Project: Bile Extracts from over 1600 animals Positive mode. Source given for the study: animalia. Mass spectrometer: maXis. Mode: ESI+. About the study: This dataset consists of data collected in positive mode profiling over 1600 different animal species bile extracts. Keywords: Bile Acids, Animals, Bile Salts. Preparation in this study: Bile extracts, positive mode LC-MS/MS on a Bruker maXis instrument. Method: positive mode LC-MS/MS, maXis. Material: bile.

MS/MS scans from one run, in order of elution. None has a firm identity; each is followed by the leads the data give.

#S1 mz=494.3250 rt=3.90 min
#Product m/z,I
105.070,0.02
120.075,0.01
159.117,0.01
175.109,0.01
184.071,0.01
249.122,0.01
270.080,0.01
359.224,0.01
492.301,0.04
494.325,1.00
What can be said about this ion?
Low-mass fragments fit 159.117 C12H15+, 105.070 C8H9+.

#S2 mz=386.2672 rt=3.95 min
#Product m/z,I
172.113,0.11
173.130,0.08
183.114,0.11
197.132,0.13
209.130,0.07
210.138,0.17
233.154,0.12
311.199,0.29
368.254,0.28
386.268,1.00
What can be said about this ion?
Losses from the precursor: H2O to 368.254. Peaks explained: 368.254 C24H34NO2+, 311.199 C21H27O2+, 197.132 C15H17+. Ion formula probably C24H36NO3+.

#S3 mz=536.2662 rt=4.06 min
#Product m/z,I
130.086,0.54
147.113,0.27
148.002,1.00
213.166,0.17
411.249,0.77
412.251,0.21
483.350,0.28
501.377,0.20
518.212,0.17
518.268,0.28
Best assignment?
Ion formula probably C26H43NNaO7S+. Likely class: Steroids and steroid derivatives.

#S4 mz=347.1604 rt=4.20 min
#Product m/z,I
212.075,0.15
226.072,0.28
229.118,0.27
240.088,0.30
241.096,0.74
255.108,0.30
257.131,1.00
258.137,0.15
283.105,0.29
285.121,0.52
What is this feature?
Likely formula C18H22N2O5 ([M+H]+, ion C18H23N2O5+). A better scan would help confirm this.

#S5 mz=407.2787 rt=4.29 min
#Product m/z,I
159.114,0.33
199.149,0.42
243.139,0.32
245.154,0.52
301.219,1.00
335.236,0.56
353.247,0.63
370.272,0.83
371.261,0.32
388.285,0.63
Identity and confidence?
Losses from the precursor: 2 H2O to 371.261, 3 H2O to 353.247. Composition C24H39O5+; not identified further. Some main peaks are unassigned, so the spectrum may be mixed.

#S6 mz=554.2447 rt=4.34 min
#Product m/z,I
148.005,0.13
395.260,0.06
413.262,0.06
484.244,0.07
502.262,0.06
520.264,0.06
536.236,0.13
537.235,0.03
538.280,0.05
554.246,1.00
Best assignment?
Losses from the precursor: H2O to 536.236. Ion formula probably C29H36N3O8+. A better scan would help confirm this.

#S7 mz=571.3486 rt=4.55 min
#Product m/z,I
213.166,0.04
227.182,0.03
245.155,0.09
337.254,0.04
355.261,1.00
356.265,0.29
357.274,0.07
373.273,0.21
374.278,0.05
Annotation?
Main product ions: 373.273 C24H37O3+, 245.155 C16H21O2+. Composition C30H51O10+; not identified further. Some main peaks are unassigned, so the spectrum may be mixed.

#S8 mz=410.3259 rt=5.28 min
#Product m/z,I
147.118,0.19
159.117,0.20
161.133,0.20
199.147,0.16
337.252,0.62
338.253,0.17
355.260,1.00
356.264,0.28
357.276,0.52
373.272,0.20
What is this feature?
Assigned ions: 357.276 C24H37O2+, 199.147 C15H19+, 161.133 C12H17+, 159.117 C12H15+, 147.118 C11H15+. Composition C24H44NO4+; not identified further. Some main peaks are unassigned, so the spectrum may be mixed.

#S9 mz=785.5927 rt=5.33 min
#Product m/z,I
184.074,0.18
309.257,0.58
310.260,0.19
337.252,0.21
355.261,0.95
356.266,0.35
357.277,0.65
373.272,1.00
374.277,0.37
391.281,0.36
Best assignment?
Assigned ions: 373.272 C24H37O3+, 355.261 C24H35O2+. Ion formula probably C48H81O8+.

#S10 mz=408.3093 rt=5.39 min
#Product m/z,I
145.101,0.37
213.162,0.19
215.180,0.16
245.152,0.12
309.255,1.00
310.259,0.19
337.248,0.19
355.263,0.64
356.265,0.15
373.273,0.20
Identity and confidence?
Losses from the precursor: H2O + NH3 to 373.273. [M+NH4]+ of C24H38O4; best candidate, uncertain: 12-Ketolithocholic acid, CC(CCC(=O)O)C1CCC2C3CCC4CC(O)CCC4(C)C3CC(=O)C12C. Likely class: Steroids and steroid derivatives.
Possible structures for C24H38O4 [M+NH4]+ (probability): 12-Ketolithocholic acid, CC(CCC(=O)O)C1CCC2C3CCC4CC(O)CCC4(C)C3CC(=O)C12C 56% | 7beta-Hydroxy-12-oxo-5beta-cholan-24-oic Acid, CC(CCC(=O)O)C1CCC2C3C(O)CC4CCCCC4(C)C3CC(=O)C12C 7% | 3a,7k-chenodeoxy-cholic-acid, CC(CCC(=O)O)C1CCC2C3C(=O)CC4CC(O)CCC4(C)C3CCC12C 6% | none of these 31%

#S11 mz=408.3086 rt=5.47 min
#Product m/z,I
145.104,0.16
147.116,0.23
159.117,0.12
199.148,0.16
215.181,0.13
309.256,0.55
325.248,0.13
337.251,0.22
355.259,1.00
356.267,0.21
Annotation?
Main product ions: 337.251 C24H33O+, 309.256 C23H33+, 199.148 C15H19+, 147.116 C11H15+. Composition C24H42NO4+; not identified further. Some main peaks are unassigned, so the spectrum may be mixed.

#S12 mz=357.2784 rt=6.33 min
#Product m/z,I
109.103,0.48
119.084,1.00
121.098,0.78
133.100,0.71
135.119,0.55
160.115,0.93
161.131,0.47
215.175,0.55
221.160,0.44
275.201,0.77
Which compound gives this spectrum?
Composition C24H37O2+; not identified further.

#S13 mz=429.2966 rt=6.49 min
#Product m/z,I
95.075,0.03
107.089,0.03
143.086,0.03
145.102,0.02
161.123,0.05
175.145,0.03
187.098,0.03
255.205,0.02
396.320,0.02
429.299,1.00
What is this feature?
Ion formula probably C27H41O4+. A better scan would help confirm this.

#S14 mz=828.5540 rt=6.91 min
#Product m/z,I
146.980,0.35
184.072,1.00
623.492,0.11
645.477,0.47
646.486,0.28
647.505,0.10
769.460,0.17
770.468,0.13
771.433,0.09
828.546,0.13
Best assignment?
Main product ions: 770.468 C44H69NO8P+, 184.072 C5H15NO4P+. Likely the lipid PC 40:9 (C48H78NO8P, [M+H]+).

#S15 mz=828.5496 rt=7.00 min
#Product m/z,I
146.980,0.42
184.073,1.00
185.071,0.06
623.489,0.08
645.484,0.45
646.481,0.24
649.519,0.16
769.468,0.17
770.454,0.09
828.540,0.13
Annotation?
Ion formula probably C46H80NNaO8P+. Likely class: Glycerophospholipids.

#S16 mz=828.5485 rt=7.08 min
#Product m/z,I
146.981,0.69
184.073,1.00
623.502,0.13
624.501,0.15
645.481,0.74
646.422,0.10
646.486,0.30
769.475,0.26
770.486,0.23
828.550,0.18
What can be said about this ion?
Losses from the precursor: C3H9N to 769.475. Fragments: 769.475 C43H71NaO8P+, 146.981 C2H5NaO4P+. Ion formula probably C46H80NNaO8P+. Likely class: Glycerophospholipids.

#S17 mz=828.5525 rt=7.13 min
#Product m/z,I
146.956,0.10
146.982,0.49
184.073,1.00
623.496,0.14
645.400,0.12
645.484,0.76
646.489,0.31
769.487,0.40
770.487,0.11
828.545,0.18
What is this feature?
Composition C46H80NNaO8P+; not identified further. Likely class: Glycerophospholipids. A better scan would help confirm this.

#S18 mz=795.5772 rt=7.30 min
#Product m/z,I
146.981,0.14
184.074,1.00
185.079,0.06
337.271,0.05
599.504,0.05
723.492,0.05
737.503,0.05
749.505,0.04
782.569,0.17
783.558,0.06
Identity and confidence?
Ion formula probably C45H81NO8P+.

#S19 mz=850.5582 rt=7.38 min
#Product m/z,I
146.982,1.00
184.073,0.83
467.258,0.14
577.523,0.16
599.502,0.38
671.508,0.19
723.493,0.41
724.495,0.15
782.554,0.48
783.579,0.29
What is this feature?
Ion formula probably C45H82NNaO10P+. Another ion of the same compound would help confirm this.

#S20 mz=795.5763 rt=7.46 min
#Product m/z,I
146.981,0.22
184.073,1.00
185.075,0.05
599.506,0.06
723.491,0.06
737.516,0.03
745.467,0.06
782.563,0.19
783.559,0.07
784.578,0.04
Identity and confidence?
Ion formula probably C45H81NO8P+.

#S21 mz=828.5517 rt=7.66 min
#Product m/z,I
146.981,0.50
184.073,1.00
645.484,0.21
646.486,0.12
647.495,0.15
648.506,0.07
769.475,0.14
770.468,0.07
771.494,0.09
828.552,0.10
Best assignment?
Losses from the precursor: C3H9N to 769.475. Fragments: 771.494 C43H73NaO8P+, 770.468 C42H70NNaO8P+, 769.475 C43H71NaO8P+, 146.981 C2H5NaO4P+. Ion formula probably C46H80NNaO8P+. Likely class: Glycerophospholipids.

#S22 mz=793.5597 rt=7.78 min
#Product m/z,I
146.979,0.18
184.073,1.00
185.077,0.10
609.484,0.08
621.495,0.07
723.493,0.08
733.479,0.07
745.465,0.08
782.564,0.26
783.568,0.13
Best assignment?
Ion formula probably C45H79NO8P+.

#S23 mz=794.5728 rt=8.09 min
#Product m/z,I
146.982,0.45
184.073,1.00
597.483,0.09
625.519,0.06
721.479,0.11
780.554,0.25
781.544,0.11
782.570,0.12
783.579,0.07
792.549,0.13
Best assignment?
Likely formula C45H80NO8P ([M+H]+, ion C45H81NO8P+). Likely class: Glycerophospholipids. A better scan would help confirm this.

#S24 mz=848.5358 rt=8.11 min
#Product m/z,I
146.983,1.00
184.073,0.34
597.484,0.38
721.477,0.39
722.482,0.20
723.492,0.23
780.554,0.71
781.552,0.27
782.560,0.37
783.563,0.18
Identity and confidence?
Ion formula probably C45H80NNaO10P+. Another ion of the same compound would help confirm this.

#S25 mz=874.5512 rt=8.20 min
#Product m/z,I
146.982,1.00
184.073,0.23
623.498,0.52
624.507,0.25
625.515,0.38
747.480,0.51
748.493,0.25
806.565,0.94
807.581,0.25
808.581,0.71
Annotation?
Ion formula probably C47H82NNaO10P+. Another ion of the same compound would help confirm this.

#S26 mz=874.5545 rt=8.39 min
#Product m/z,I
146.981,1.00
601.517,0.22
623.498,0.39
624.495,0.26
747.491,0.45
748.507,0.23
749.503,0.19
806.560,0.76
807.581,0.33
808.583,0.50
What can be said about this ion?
Ion formula probably C47H82NNaO10P+. Another ion of the same compound would help confirm this.

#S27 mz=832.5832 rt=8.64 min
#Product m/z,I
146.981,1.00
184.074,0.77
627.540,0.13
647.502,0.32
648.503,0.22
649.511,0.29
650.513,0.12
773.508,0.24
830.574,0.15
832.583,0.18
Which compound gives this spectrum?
Losses from the precursor: C3H9N to 773.508. Ion formula probably C48H83NO8P+. Likely class: Glycerophospholipids. A better scan would help confirm this.

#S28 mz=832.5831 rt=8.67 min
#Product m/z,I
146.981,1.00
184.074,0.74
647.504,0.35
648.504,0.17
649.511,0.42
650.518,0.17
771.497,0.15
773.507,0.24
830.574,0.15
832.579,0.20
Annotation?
Losses from the precursor: C3H9N to 773.507. Ion formula probably C48H83NO8P+. Likely class: Glycerophospholipids. A better scan would help confirm this.

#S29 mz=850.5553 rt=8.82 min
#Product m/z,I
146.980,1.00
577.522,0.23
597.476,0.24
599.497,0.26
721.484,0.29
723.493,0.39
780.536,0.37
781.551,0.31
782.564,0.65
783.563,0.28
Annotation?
Ion formula probably C45H82NNaO10P+. Another ion of the same compound would help confirm this.

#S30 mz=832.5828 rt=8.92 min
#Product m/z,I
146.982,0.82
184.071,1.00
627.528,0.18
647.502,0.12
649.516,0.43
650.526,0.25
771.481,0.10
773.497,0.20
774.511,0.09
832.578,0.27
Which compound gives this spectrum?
Ion formula probably C46H84NNaO8P+. Likely class: Glycerophospholipids.

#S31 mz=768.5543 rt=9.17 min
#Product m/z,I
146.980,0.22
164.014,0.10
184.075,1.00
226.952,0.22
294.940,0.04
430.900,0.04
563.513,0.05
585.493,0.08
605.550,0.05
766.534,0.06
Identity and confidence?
Ion formula probably C43H79NO8P+.

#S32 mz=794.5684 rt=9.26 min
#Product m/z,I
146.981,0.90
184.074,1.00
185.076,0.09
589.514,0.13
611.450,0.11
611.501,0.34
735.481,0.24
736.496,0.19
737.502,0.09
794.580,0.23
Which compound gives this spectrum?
Likely formula C45H80NO8P ([M+H]+, ion C45H81NO8P+). Likely class: Glycerophospholipids.

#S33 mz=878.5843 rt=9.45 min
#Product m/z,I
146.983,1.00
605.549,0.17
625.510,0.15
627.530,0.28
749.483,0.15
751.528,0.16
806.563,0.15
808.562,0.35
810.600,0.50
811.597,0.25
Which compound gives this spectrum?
Ion formula probably C47H86NNaO10P+. Another ion of the same compound would help confirm this.

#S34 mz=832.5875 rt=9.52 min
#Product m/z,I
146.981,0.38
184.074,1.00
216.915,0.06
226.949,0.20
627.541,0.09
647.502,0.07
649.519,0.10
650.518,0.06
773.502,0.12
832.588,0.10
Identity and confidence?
Likely formula C48H82NO8P ([M+H]+, ion C48H83NO8P+). Likely class: Glycerophospholipids. A better scan would help confirm this.
